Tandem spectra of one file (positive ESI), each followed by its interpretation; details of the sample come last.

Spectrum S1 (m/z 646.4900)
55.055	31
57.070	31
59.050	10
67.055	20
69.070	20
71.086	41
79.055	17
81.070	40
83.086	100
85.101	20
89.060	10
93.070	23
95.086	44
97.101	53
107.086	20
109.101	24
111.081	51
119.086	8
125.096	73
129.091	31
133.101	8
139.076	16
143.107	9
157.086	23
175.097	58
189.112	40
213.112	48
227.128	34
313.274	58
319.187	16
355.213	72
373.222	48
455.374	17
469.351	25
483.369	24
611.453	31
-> Best ion formula, uncertain: C35H68NO9+. Retention 5.9 min.
Fragment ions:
55.055 C4H7+
57.070 C4H9+
59.050 C3H7O+
67.055 C5H7+
69.070 C5H9+
71.086 C5H11+
79.055 C6H7+
81.070 C6H9+
83.086 C6H11+
85.101 C6H13+
93.070 C7H9+
95.086 C7H11+
97.101 C7H13+
107.086 C8H11+
109.101 C8H13+
111.081 C7H11O+
119.086 C9H11+
129.091 C7H13O2+
139.076 C8H11O2+
143.107 C8H15O2+
157.086 C8H13O3+
175.097 C8H15O4+
189.112 C9H17O4+
213.112 C11H17O4+
227.128 C12H19O4+
313.274 C19H37O3+
355.213 C19H31O6+
373.222 C19H33O7+
455.374 C27H51O5+
469.351 C27H49O6+
483.369 C28H51O6+
611.453 C35H63O8+ (loss of H2O + NH3)

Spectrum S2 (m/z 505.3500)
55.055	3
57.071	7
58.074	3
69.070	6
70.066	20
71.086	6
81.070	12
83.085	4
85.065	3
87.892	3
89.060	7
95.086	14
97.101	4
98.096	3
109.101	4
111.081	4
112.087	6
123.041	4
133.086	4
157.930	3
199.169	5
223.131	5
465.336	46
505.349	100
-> Small ions: 109.101 C8H13+, 98.096 C6H12N+, 97.101 C7H13+, 95.086 C7H11+, 89.060 C4H9O2+, 83.085 C6H11+, 81.070 C6H9+, 71.086 C5H11+, 70.066 C4H8N+, 69.070 C5H9+, 57.071 C4H9+, 55.055 C4H7+. Retention 5.9 min.

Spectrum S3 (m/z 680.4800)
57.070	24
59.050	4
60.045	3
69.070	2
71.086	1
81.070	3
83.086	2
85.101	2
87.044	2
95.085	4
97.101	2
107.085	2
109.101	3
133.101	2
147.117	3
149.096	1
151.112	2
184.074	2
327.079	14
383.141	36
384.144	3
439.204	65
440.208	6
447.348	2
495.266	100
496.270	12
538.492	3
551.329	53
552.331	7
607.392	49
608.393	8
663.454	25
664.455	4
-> Likely Tris(2,4-di-tert-butylphenyl)phosphate, CC(C)(C)c1ccc(OP(=O)(Oc2ccc(C(C)(C)C)cc2C(C)(C)C)Oc2ccc(C(C)(C)C)cc2C(C)(C)C)c(C(C)(C)C)c1 (C42H63O4P, [M+NH4]+). Class: Organic phosphoric acids and derivatives. Retention 5.9 min.
Chance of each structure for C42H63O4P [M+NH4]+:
85% Tris(2,4-di-tert-butylphenyl)phosphate, CC(C)(C)c1ccc(OP(=O)(Oc2ccc(C(C)(C)C)cc2C(C)(C)C)Oc2ccc(C(C)(C)C)cc2C(C)(C)C)c(C(C)(C)C)c1
15% something else
Fragment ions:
57.070 C4H9+ (*C(C)(C)C)
95.085 C7H11+
383.141 C22H24O4P+
439.204 C26H32O4P+
495.266 C30H40O4P+
551.329 C34H48O4P+
607.392 C38H56O4P+ (loss of C4H11N)
663.454 C42H64O4P+ (loss of NH3)

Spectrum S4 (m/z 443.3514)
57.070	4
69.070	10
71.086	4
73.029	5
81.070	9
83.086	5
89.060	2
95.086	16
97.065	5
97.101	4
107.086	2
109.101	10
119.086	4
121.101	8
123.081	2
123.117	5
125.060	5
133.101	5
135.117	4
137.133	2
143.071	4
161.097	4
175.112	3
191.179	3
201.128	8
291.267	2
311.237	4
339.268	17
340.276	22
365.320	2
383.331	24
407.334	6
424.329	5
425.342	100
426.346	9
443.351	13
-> Best ion formula, uncertain: C29H47O3+. Class: Prenol lipids. This scan alone may not settle the call. Retention 5.9 min.
Fragment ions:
69.070 C5H9+
71.086 C5H11+
73.029 C3H5O2+
81.070 C6H9+
83.086 C6H11+
95.086 C7H11+
97.065 C6H9O+
97.101 C7H13+
109.101 C8H13+
119.086 C9H11+
123.117 C9H15+
125.060 C7H9O2+
135.117 C10H15+
143.071 C7H11O3+
161.097 C11H13O+
201.128 C14H17O+
311.237 C22H31O+
339.268 C24H35O+
340.276 C24H36O+•
383.331 C27H43O+ (loss of C2H4O2)
407.334 C29H43O+ (loss of 2 H2O)
425.342 C29H45O2+ (loss of H2O)
443.351 precursor

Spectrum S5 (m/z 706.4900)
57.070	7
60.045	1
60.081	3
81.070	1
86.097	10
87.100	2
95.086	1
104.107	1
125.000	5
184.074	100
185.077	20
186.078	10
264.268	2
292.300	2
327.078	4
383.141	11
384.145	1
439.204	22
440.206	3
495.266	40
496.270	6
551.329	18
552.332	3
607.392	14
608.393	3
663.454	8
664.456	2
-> Small ions: 86.097 C5H12N+, 57.070 C4H9+. Retention 5.9 min.

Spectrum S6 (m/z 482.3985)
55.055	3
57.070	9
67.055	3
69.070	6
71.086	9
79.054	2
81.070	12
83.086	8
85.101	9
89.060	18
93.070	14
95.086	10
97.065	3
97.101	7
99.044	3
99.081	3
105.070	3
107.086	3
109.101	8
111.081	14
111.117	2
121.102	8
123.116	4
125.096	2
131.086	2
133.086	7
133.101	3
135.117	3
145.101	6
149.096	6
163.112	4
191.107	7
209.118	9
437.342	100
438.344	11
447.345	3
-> Mass differences fit C2H7N to 437.342. Formula candidates: C32H52NO2+ (87% of fragment height). Assuming C32H52NO2+: fragments: 437.342 C30H45O2+, 191.107 C12H15O2+, 149.096 C10H13O+, 145.101 C11H13+, 111.081 C7H11O+, 109.101 C8H13+, 97.101 C7H13+, 95.086 C7H11+, 93.070 C7H9+, 85.101 C6H13+, 83.086 C6H11+, 81.070 C6H9+, 71.086 C5H11+, 69.070 C5H9+, 57.070 C4H9+. Retention 6.0 min.

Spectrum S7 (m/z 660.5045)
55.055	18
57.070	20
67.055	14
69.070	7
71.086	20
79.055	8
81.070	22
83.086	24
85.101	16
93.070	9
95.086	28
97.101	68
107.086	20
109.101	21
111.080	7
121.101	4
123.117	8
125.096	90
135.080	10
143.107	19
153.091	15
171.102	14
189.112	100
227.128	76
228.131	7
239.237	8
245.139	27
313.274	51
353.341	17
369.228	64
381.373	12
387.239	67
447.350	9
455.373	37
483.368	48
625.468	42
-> Best ion formula, uncertain: C36H70NO9+. Retention 6.0 min.
Fragment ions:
55.055 C4H7+
57.070 C4H9+
67.055 C5H7+
69.070 C5H9+
71.086 C5H11+
79.055 C6H7+
81.070 C6H9+
83.086 C6H11+
85.101 C6H13+
93.070 C7H9+
95.086 C7H11+
97.101 C7H13+
107.086 C8H11+
109.101 C8H13+
111.080 C7H11O+
123.117 C9H15+
135.080 C9H11O+
143.107 C8H15O2+
153.091 C9H13O2+
171.102 C9H15O3+
189.112 C9H17O4+
227.128 C12H19O4+
239.237 C16H31O+
245.139 C12H21O5+
313.274 C19H37O3+
353.341 C23H45O2+
381.373 C25H49O2+
387.239 C20H35O7+
455.373 C27H51O5+
483.368 C28H51O6+
625.468 C36H65O8+ (loss of H2O + NH3)

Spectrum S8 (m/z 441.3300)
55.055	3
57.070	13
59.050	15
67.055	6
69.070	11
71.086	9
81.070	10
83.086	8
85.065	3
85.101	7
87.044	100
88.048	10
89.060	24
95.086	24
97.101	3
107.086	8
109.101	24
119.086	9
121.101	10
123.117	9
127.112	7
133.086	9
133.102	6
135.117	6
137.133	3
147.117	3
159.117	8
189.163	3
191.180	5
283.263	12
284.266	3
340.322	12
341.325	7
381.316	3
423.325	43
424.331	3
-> Small ions: 159.117 C12H15+, 135.117 C10H15+, 123.117 C9H15+, 119.086 C9H11+, 109.101 C8H13+, 107.086 C8H11+, 95.086 C7H11+, 89.060 C4H9O2+, 87.044 C4H7O2+, 85.101 C6H13+, 83.086 C6H11+, 81.070 C6H9+, 71.086 C5H11+, 69.070 C5H9+, 67.055 C5H7+, 59.050 C3H7O+, 57.070 C4H9+. Formula candidates: C24H45N2O5+ (96% of fragment height). Retention 6.0 min.

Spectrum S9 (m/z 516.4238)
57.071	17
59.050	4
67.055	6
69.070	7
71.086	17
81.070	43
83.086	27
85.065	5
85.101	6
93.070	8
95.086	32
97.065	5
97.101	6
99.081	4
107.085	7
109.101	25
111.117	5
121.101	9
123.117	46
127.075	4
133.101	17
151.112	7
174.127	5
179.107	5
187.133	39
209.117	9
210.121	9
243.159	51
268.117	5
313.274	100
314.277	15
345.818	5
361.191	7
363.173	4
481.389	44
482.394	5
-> Best ion formula, uncertain: C29H58NO6+. Retention 6.0 min.
Fragment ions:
57.071 C4H9+
59.050 C3H7O+
67.055 C5H7+
69.070 C5H9+
71.086 C5H11+
81.070 C6H9+
83.086 C6H11+
85.065 C5H9O+
85.101 C6H13+
93.070 C7H9+
95.086 C7H11+
97.065 C6H9O+
97.101 C7H13+
99.081 C6H11O+
107.085 C8H11+
109.101 C8H13+
111.117 C8H15+
123.117 C9H15+
127.075 C7H11O2+
151.112 C10H15O+
174.127 C12H16N+
179.107 C11H15O2+
187.133 C10H19O3+
209.117 C12H17O3+
243.159 C13H23O4+
313.274 C19H37O3+
481.389 C29H53O5+ (loss of H2O + NH3)

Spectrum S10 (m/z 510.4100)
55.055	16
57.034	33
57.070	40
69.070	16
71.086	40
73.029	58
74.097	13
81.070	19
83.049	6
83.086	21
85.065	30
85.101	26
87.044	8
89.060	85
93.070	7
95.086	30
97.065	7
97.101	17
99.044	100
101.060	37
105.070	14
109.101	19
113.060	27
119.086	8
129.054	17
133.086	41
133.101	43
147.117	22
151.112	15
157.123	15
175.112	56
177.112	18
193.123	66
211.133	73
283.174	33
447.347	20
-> Small ions: 147.117 C11H15+, 119.086 C9H11+, 109.101 C8H13+, 105.070 C8H9+, 97.101 C7H13+, 95.086 C7H11+, 93.070 C7H9+, 89.060 C4H9O2+, 87.044 C4H7O2+, 85.101 C6H13+, 83.086 C6H11+, 81.070 C6H9+, 74.097 C4H12N+, 73.029 C3H5O2+, 71.086 C5H11+, 69.070 C5H9+, 57.070 C4H9+, 57.034 C3H5O+, 55.055 C4H7+. Retention 6.0 min.

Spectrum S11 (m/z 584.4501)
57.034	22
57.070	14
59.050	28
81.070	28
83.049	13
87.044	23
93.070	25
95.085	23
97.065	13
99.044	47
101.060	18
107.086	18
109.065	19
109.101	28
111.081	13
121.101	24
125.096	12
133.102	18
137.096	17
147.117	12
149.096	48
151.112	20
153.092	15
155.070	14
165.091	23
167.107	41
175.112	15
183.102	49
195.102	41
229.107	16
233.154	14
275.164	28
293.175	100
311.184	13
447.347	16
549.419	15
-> Best ion formula, uncertain: C33H62NO7+. Retention 6.0 min.
Fragment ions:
57.034 C3H5O+
57.070 C4H9+
59.050 C3H7O+
81.070 C6H9+
83.049 C5H7O+
87.044 C4H7O2+
93.070 C7H9+
95.085 C7H11+
97.065 C6H9O+
99.044 C5H7O2+
101.060 C5H9O2+
107.086 C8H11+
109.065 C7H9O+
109.101 C8H13+
111.081 C7H11O+
137.096 C9H13O+
147.117 C11H15+
149.096 C10H13O+
151.112 C10H15O+
153.092 C9H13O2+
155.070 C8H11O3+
165.091 C10H13O2+
167.107 C10H15O2+
175.112 C12H15O+
183.102 C10H15O3+
195.102 C11H15O3+
229.107 C11H17O5+
233.154 C15H21O2+
275.164 C17H23O3+
293.175 C17H25O4+
311.184 C17H27O5+
549.419 C33H57O6+ (loss of H2O + NH3)

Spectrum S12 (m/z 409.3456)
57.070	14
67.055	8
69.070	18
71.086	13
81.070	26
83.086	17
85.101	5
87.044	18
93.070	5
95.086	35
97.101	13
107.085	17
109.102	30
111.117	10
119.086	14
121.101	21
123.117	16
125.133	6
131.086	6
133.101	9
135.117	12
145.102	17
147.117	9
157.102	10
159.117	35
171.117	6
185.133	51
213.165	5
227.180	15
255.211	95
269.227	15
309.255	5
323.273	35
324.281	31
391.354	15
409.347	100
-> Best ion formula, uncertain: C29H45O+. Retention 6.0 min.
Fragment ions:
57.070 C4H9+
67.055 C5H7+
69.070 C5H9+
71.086 C5H11+
81.070 C6H9+
83.086 C6H11+
85.101 C6H13+
93.070 C7H9+
95.086 C7H11+
97.101 C7H13+
107.085 C8H11+
109.102 C8H13+
111.117 C8H15+
119.086 C9H11+
123.117 C9H15+
125.133 C9H17+
131.086 C10H11+
135.117 C10H15+
145.102 C11H13+
147.117 C11H15+
157.102 C12H13+
159.117 C12H15+
171.117 C13H15+
185.133 C14H17+
213.165 C16H21+
227.180 C17H23+
255.211 C19H27+
269.227 C20H29+
323.273 C24H35+ (loss of C5H10O)
324.281 C24H36+•
409.347 precursor

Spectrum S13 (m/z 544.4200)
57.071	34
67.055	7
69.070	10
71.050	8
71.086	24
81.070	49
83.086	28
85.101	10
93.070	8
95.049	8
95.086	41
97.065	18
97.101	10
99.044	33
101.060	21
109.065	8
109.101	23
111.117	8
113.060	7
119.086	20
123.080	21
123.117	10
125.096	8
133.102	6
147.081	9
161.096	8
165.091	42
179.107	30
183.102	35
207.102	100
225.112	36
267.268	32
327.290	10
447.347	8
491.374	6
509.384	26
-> Ion C30H58NO7+, likely [M+NH4]+ of C30H54O7; structure open. Retention 6.0 min.
Fragment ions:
57.071 C4H9+
67.055 C5H7+
69.070 C5H9+
71.050 C4H7O+
71.086 C5H11+
81.070 C6H9+
83.086 C6H11+
85.101 C6H13+
93.070 C7H9+
95.049 C6H7O+
95.086 C7H11+
97.065 C6H9O+
97.101 C7H13+
99.044 C5H7O2+
101.060 C5H9O2+
109.065 C7H9O+
109.101 C8H13+
111.117 C8H15+
113.060 C6H9O2+
119.086 C9H11+
123.117 C9H15+
147.081 C10H11O+
161.096 C11H13O+
165.091 C10H13O2+
179.107 C11H15O2+
183.102 C10H15O3+
207.102 C12H15O3+
225.112 C12H17O4+
267.268 C18H35O+
327.290 C20H39O3+
447.347 C28H47O4+ (loss of C2H11NO3)
491.374 C30H51O5+ (loss of 2 H2O + NH3)
509.384 C30H53O6+ (loss of H2O + NH3)

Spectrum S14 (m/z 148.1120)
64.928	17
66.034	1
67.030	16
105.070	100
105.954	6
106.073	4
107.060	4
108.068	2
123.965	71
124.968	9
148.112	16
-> Composition C10H14N+; not identified further. This scan alone may not settle the call. Retention 6.1 min.

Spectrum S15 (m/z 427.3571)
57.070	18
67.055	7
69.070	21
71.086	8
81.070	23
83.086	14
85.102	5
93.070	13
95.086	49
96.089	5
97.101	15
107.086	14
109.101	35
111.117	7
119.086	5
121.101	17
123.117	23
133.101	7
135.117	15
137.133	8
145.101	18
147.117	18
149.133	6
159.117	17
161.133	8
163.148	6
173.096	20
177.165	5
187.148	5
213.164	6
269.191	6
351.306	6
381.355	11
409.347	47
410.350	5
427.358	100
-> Composition C29H47O2+; not identified further. This scan alone may not settle the call. Retention 6.1 min.
Fragment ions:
57.070 C4H9+
67.055 C5H7+
69.070 C5H9+
71.086 C5H11+
81.070 C6H9+
83.086 C6H11+
85.102 C6H13+
93.070 C7H9+
95.086 C7H11+
97.101 C7H13+
107.086 C8H11+
109.101 C8H13+
111.117 C8H15+
119.086 C9H11+
123.117 C9H15+
135.117 C10H15+
137.133 C10H17+
145.101 C11H13+
147.117 C11H15+
149.133 C11H17+
159.117 C12H15+
161.133 C12H17+
163.148 C12H19+
173.096 C12H13O+
177.165 C13H21+
187.148 C14H19+
213.164 C16H21+
269.191 C19H25O+
351.306 C26H39+ (loss of C3H8O2)
381.355 C28H45+ (loss of CH2O2)
409.347 C29H45O+ (loss of H2O)
427.358 precursor

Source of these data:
Organism: Homo sapiens
Instrument: Q Exactive
Method: C18 positive ESI, Q Exactive
Extract: ethanol-water (9:1)
Clinical group: healthy
Material: vagina
Data set: Amerindians UrbanizationGradient
